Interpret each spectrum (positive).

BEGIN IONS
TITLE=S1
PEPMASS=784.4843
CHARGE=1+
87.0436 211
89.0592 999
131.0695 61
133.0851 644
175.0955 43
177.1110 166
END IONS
Likely HO-PEG17-OH, OCCOCCOCCOCCOCCOCCOCCOCCOCCOCCOCCOCCOCCOCCOCCOCCOCCO (C34H70O18, [M+NH4]+). Class: Organooxygen compounds. (p = 0.87). Retention 4.9 min.
Peak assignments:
177.1110 = C8H17O4+ (*CCOCCOCCOCCO)
175.0955 = C8H15O4+
133.0851 = C6H13O3+ (*CCOCCOCCO)
131.0695 = C6H11O3+
89.0592 = C4H9O2+ (*CCOCCO)
87.0436 = C4H7O2+
Candidates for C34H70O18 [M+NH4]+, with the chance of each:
0.87 HO-PEG17-OH, OCCOCCOCCOCCOCCOCCOCCOCCOCCOCCOCCOCCOCCOCCOCCOCCOCCO
0.13 not listed

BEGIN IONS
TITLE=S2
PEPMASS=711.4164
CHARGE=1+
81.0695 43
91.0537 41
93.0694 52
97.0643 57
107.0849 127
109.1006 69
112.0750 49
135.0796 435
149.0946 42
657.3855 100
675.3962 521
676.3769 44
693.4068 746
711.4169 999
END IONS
Best ion formula, uncertain: C40H59N2O9+. (p = 0.58). Retention 5.1 min.
Peak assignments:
711.4169 = C40H59N2O9+ precursor
693.4068 = C40H57N2O8+ loss of H2O
675.3962 = C40H55N2O7+ loss of 2 H2O
657.3855 = C40H53N2O6+ loss of 3 H2O
149.0946 = C10H13O+
135.0796 = C9H11O+
112.0750 = C6H10NO+
109.1006 = C8H13+
107.0849 = C8H11+
97.0643 = C6H9O+
93.0694 = C7H9+
91.0537 = C7H7+
81.0695 = C6H9+

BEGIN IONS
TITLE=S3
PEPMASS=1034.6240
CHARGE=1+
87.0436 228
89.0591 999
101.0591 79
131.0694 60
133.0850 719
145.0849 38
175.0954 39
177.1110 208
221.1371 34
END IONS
Tentatively OCCOCCOCCOCCOCCOCCOCCOCC(COCCOCCOCCOCCOCCOCCOCCO)OCCOCCOCCOCCOCCOCCOCCO (C45H92O24, [M+NH4]+). (p = 0.50). Retention 5.2 min.
Peak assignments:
177.1110 = C8H17O4+
133.0850 = C6H13O3+
131.0694 = C6H11O3+
101.0591 = C5H9O2+
89.0591 = C4H9O2+
87.0436 = C4H7O2+
Candidates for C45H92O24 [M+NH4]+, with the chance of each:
0.50 OCCOCCOCCOCCOCCOCCOCCOCC(COCCOCCOCCOCCOCCOCCOCCO)OCCOCCOCCOCCOCCOCCOCCO
0.50 not listed

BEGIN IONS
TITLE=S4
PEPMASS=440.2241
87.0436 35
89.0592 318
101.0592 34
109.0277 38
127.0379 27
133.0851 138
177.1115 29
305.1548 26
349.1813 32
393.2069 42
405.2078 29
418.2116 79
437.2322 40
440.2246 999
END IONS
Fragments with one fitting formula: 133.0851 C6H13O3+, 127.0379 C6H7O3+, 109.0277 C6H5O2+, 101.0592 C5H9O2+, 89.0592 C4H9O2+, 87.0436 C4H7O2+. Retention 4.9 min.

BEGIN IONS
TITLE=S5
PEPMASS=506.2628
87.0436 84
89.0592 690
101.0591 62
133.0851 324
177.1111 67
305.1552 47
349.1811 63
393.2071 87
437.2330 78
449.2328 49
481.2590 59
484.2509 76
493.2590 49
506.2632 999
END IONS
Fragments with one fitting formula: 133.0851 C6H13O3+, 101.0591 C5H9O2+, 89.0592 C4H9O2+, 87.0436 C4H7O2+. Retention 5.1 min.

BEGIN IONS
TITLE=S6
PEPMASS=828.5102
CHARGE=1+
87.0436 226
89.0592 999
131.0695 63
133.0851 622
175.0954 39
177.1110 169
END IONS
Likely OCCOCCOCCOCCOCCOCCOCCOCCOCCOCCOCCOCCOCCOCCOCCOCCOCCOCCO (C36H74O19, [M+NH4]+). Class: Organooxygen compounds. (p = 0.70). Retention 5.0 min.
Peak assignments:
177.1110 = C8H17O4+ (*CCOCCOCCOCCO)
133.0851 = C6H13O3+ (*CCOCCOCCO)
131.0695 = C6H11O3+
89.0592 = C4H9O2+ (*CCOCCO)
87.0436 = C4H7O2+
Candidates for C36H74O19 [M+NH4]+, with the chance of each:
0.70 OCCOCCOCCOCCOCCOCCOCCOCCOCCOCCOCCOCCOCCOCCOCCOCCOCCOCCO
0.30 not listed

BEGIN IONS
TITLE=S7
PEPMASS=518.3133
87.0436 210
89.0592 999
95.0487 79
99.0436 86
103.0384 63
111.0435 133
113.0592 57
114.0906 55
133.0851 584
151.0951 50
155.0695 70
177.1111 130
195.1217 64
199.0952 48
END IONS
Best ion formula, uncertain: C22H48NO12+. The call may need more than this one scan. (p = 0.80). Retention 4.9 min.
Peak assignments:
199.0952 = C10H15O4+
195.1217 = C8H19O5+
177.1111 = C8H17O4+
155.0695 = C8H11O3+
151.0951 = C6H15O4+
133.0851 = C6H13O3+
113.0592 = C6H9O2+
111.0435 = C6H7O2+
103.0384 = C4H7O3+
99.0436 = C5H7O2+
95.0487 = C6H7O+
89.0592 = C4H9O2+
87.0436 = C4H7O2+
Candidates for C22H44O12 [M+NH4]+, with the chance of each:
0.18 COC(=O)CCOCCOCCOCCOCCOCCOCCOCCOCCOCCO
0.05 COCCOCCOCCOCCOCCOCCOCCOCCOCCOCC(=O)OC
0.03 CCOC(=O)COCCOCCOCCOCCOCCOCCOCCOCCOCCO (in silico)
0.74 not listed

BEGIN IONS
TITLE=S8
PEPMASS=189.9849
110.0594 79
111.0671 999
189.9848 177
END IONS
C6H9BrNO+; most likely C6H8BrNO as [M+H]+. No structure assigned. (p = 0.71). Retention 4.8 min.
Peak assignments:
189.9848 = C6H9BrNO+ precursor
110.0594 = C6H8NO+ loss of HBr

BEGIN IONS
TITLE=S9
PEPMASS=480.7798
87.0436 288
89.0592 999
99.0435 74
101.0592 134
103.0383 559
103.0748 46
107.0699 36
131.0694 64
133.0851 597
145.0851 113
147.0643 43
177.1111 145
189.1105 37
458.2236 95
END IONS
Fragments with one fitting formula: 145.0851 C7H13O3+, 133.0851 C6H13O3+, 131.0694 C6H11O3+, 103.0383 C4H7O3+, 101.0592 C5H9O2+, 99.0435 C5H7O2+, 89.0592 C4H9O2+, 87.0436 C4H7O2+. Retention 5.1 min.

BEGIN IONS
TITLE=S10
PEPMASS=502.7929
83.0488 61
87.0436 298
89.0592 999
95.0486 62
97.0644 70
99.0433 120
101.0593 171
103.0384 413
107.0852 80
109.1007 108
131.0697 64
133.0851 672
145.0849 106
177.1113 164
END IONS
Fragments with one fitting formula: 145.0849 C7H13O3+, 133.0851 C6H13O3+, 131.0697 C6H11O3+, 109.1007 C8H13+, 107.0852 C8H11+, 103.0384 C4H7O3+, 101.0593 C5H9O2+, 99.0433 C5H7O2+, 97.0644 C6H9O+, 95.0486 C6H7O+, 89.0592 C4H9O2+, 87.0436 C4H7O2+, 83.0488 C5H7O+. Retention 5.2 min.

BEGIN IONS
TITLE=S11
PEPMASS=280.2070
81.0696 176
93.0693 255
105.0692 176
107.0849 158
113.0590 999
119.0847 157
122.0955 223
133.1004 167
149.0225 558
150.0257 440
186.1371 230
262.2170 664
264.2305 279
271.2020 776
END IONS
Fragments with one fitting formula: 133.1004 C10H13+, 122.0955 C8H12N+, 119.0847 C9H11+, 107.0849 C8H11+, 105.0692 C8H9+, 93.0693 C7H9+, 81.0696 C6H9+. Retention 4.8 min.

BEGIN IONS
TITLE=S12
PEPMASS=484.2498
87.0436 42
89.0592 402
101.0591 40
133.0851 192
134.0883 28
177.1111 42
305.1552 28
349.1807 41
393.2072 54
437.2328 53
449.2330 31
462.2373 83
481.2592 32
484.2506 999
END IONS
Fragments with one fitting formula: 133.0851 C6H13O3+, 101.0591 C5H9O2+, 89.0592 C4H9O2+, 87.0436 C4H7O2+. Retention 5.0 min.

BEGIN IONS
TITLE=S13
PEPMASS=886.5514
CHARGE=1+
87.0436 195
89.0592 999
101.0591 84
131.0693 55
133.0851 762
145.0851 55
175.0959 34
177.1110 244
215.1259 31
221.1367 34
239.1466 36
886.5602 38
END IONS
Best ion formula, uncertain: C39H84NO20+. (p = 0.65). Retention 4.8 min.
Peak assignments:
886.5602 = C39H84NO20+ precursor
177.1110 = C8H17O4+
145.0851 = C7H13O3+
133.0851 = C6H13O3+
131.0693 = C6H11O3+
101.0591 = C5H9O2+
89.0592 = C4H9O2+
87.0436 = C4H7O2+
Candidates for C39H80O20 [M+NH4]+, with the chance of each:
0.46 COCCOCCOCCOCCOCCOCCOCCOCCOCCOCCOCCOCCOCCOCCOCCOCCOCCOCCOCCO
0.54 not listed

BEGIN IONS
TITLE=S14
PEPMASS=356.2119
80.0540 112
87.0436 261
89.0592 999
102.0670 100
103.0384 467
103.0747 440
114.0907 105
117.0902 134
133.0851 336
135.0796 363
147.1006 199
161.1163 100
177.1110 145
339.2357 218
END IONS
Fragments with one fitting formula: 147.1006 C7H15O3+, 135.0796 C9H11O+, 133.0851 C6H13O3+, 117.0902 C6H13O2+, 114.0907 C6H12NO+, 103.0747 C5H11O2+, 103.0384 C4H7O3+, 89.0592 C4H9O2+, 87.0436 C4H7O2+. Retention 4.8 min.

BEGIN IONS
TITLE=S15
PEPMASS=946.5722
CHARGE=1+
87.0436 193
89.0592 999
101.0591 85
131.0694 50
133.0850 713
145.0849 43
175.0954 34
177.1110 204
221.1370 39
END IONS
C41H88NO22+; most likely C41H84O22 as [M+NH4]+. No structure assigned. (p = 0.74). Retention 5.0 min.
Peak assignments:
177.1110 = C8H17O4+
145.0849 = C7H13O3+
133.0850 = C6H13O3+
131.0694 = C6H11O3+
101.0591 = C5H9O2+
89.0592 = C4H9O2+
87.0436 = C4H7O2+

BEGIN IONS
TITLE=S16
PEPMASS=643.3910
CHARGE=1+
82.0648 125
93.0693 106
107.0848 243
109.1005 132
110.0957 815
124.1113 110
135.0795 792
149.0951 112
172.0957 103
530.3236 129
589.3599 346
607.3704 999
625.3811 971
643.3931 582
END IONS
C36H55N2O8+; most likely C36H54N2O8 as [M+H]+. No structure assigned. (p = 0.85). Retention 5.1 min.
Peak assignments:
643.3931 = C36H55N2O8+ precursor
625.3811 = C36H53N2O7+ loss of H2O
607.3704 = C36H51N2O6+ loss of 2 H2O
589.3599 = C36H49N2O5+ loss of 3 H2O
530.3236 = C34H44NO4+ loss of C2H11NO4
172.0957 = C8H14NO3+
149.0951 = C10H13O+
135.0795 = C9H11O+
124.1113 = C8H14N+
110.0957 = C7H12N+
109.1005 = C8H13+
107.0848 = C8H11+
93.0693 = C7H9+
82.0648 = C5H8N+

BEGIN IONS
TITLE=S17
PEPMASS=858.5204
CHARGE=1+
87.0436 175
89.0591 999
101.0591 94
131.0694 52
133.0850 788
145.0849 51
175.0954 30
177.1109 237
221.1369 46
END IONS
Best ion formula, uncertain: C37H80NO20+. (p = 0.69). Retention 4.8 min.
Peak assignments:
221.1369 = C10H21O5+
177.1109 = C8H17O4+
145.0849 = C7H13O3+
133.0850 = C6H13O3+
131.0694 = C6H11O3+
101.0591 = C5H9O2+
89.0591 = C4H9O2+
87.0436 = C4H7O2+

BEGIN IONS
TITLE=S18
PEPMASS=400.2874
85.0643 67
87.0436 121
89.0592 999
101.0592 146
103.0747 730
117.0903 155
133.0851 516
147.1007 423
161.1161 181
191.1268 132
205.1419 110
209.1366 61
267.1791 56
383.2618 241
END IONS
C18H42NO8+; most likely C18H38O8 as [M+NH4]+. No structure assigned. Class: Organooxygen compounds. (p = 0.85). Retention 5.0 min.
Peak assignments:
383.2618 = C18H39O8+ loss of NH3
267.1791 = C12H27O6+ loss of C6H15NO2
209.1366 = C9H21O5+ loss of C9H21NO3
205.1419 = C10H21O4+ loss of C8H21NO4
191.1268 = C9H19O4+
161.1161 = C8H17O3+
147.1007 = C7H15O3+
133.0851 = C6H13O3+
117.0903 = C6H13O2+
103.0747 = C5H11O2+
101.0592 = C5H9O2+
89.0592 = C4H9O2+
87.0436 = C4H7O2+
85.0643 = C5H9O+

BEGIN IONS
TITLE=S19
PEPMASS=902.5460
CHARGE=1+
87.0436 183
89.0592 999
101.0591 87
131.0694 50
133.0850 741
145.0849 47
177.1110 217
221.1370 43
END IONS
Best ion formula, uncertain: C39H84NO21+. (p = 0.61). Retention 4.9 min.
Peak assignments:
221.1370 = C10H21O5+
177.1110 = C8H17O4+
145.0849 = C7H13O3+
133.0850 = C6H13O3+
131.0694 = C6H11O3+
101.0591 = C5H9O2+
89.0592 = C4H9O2+
87.0436 = C4H7O2+

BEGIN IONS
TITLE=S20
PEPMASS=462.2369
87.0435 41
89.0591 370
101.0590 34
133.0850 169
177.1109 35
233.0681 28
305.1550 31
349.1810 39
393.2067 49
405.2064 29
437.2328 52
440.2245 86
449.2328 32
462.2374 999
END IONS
Fragments with one fitting formula: 133.0850 C6H13O3+, 101.0590 C5H9O2+, 89.0591 C4H9O2+, 87.0435 C4H7O2+. Retention 4.9 min.

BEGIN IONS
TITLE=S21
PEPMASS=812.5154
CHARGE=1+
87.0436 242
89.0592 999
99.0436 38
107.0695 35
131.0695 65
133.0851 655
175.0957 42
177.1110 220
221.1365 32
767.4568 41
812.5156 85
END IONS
C36H78NO18+; most likely C36H74O18 as [M+NH4]+. No structure assigned. Class: Organooxygen compounds. (p = 0.89). Retention 5.0 min.
Peak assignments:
812.5156 = C36H78NO18+ precursor
767.4568 = C34H71O18+ loss of C2H7N
177.1110 = C8H17O4+
175.0957 = C8H15O4+
133.0851 = C6H13O3+
131.0695 = C6H11O3+
89.0592 = C4H9O2+
87.0436 = C4H7O2+
Candidates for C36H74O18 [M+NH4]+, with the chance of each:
0.30 CCC(COCCOCCOCCOCCOCCO)(COCCOCCOCCOCCOCCO)COCCOCCOCCOCCOCCO
0.05 CCC(COCCOCCOCCOCCO)(COCCOCCOCCOCCO)COCCOCCOCCOCCOCCOCCOCCO (in silico)
0.04 CCC(CO)(COCCOCCOCCOCCOCCOCCOCCO)COCCOCCOCCOCCOCCOCCOCCOCCO (in silico)
0.61 not listed

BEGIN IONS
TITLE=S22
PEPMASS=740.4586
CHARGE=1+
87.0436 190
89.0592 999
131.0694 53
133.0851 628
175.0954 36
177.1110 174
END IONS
Likely HO-PEG16-OH, OCCOCCOCCOCCOCCOCCOCCOCCOCCOCCOCCOCCOCCOCCOCCOCCO (C32H66O17, [M+NH4]+). Class: Organooxygen compounds. (p = 0.84). Retention 4.8 min.
Peak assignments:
177.1110 = C8H17O4+ (*CCOCCOCCOCCO)
133.0851 = C6H13O3+ (*CCOCCOCCO)
131.0694 = C6H11O3+
89.0592 = C4H9O2+ (*CCOCCO)
87.0436 = C4H7O2+
Candidates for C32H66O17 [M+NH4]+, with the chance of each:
0.84 HO-PEG16-OH, OCCOCCOCCOCCOCCOCCOCCOCCOCCOCCOCCOCCOCCOCCOCCOCCO
0.16 not listed

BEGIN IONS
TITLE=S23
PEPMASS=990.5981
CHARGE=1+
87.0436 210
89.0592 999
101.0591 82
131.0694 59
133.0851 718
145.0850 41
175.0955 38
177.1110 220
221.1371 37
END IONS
Fragments with one fitting formula: 133.0851 C6H13O3+, 131.0694 C6H11O3+, 101.0591 C5H9O2+, 89.0592 C4H9O2+, 87.0436 C4H7O2+. Retention 5.1 min.

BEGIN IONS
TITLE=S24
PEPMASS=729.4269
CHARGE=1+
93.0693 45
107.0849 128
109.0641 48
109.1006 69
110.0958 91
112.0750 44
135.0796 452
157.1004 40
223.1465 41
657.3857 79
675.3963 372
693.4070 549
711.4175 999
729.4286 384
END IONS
C40H61N2O10+; most likely C40H60N2O10 as [M+H]+. No structure assigned. (p = 0.76). Retention 5.1 min.
Peak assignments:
729.4286 = C40H61N2O10+ precursor
711.4175 = C40H59N2O9+ loss of H2O
693.4070 = C40H57N2O8+ loss of 2 H2O
675.3963 = C40H55N2O7+ loss of 3 H2O
657.3857 = C40H53N2O6+ loss of H8O4
223.1465 = C17H19+
157.1004 = C12H13+
135.0796 = C9H11O+
112.0750 = C6H10NO+
110.0958 = C7H12N+
109.1006 = C8H13+
109.0641 = C7H9O+
107.0849 = C8H11+
93.0693 = C7H9+

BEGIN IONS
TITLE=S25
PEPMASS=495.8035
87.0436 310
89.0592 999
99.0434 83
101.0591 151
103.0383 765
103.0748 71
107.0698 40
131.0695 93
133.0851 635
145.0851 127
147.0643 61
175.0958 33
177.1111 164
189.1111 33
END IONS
Fragments with one fitting formula: 147.0643 C6H11O4+, 145.0851 C7H13O3+, 133.0851 C6H13O3+, 131.0695 C6H11O3+, 103.0748 C5H11O2+, 103.0383 C4H7O3+, 101.0591 C5H9O2+, 99.0434 C5H7O2+, 89.0592 C4H9O2+, 87.0436 C4H7O2+. Retention 5.2 min.

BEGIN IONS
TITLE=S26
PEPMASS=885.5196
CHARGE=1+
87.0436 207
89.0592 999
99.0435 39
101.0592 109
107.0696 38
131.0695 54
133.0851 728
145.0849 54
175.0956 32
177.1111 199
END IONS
Fragments with one fitting formula: 145.0849 C7H13O3+, 133.0851 C6H13O3+, 131.0695 C6H11O3+, 101.0592 C5H9O2+, 89.0592 C4H9O2+, 87.0436 C4H7O2+. Retention 4.9 min.

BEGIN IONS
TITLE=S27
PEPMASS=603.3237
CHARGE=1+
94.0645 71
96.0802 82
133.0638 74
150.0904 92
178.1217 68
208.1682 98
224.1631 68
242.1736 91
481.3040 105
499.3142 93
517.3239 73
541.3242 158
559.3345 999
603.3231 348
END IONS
Best ion formula, uncertain: C32H47N2O9+. (p = 0.59). Retention 5.0 min.
Peak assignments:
603.3231 = C32H47N2O9+ precursor
559.3345 = C31H47N2O7+ loss of CO2
541.3242 = C31H45N2O6+ loss of CH2O3
517.3239 = C29H45N2O6+ loss of C3H2O3
499.3142 = C29H43N2O5+ loss of C3H4O4
481.3040 = C29H41N2O4+ loss of C3H6O5
242.1736 = C13H24NO3+
224.1631 = C13H22NO2+
208.1682 = C13H22NO+
178.1217 = C11H16NO+
150.0904 = C9H12NO+
133.0638 = C9H9O+
96.0802 = C6H10N+
94.0645 = C6H8N+

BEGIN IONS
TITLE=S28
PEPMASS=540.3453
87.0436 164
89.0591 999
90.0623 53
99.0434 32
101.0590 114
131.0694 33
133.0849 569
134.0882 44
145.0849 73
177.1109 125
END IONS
Tentative formulas, best first: C24H50N3O10+ (score 0.33, explains 89%). Fragments with one fitting formula: 145.0849 C7H13O3+, 133.0849 C6H13O3+, 101.0590 C5H9O2+, 89.0591 C4H9O2+, 87.0436 C4H7O2+. Retention 5.2 min.

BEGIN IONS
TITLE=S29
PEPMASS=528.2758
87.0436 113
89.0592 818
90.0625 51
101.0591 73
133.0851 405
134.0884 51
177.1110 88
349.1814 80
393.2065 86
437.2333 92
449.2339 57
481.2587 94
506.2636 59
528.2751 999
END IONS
Fragments with one fitting formula: 133.0851 C6H13O3+, 101.0591 C5H9O2+, 89.0592 C4H9O2+, 87.0436 C4H7O2+. Retention 5.2 min.

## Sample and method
Source given for the study: environmental samples
Acquired on: Q Exactive
Preparation in this study: PPL solid-phase extraction of seawater and aerosol samples, methanol elution, LC-MS on Q Exactive.
Extract: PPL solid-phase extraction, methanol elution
Time: bloom 2B
Data set: IIN - MART2018 Sea Spray Aerosol
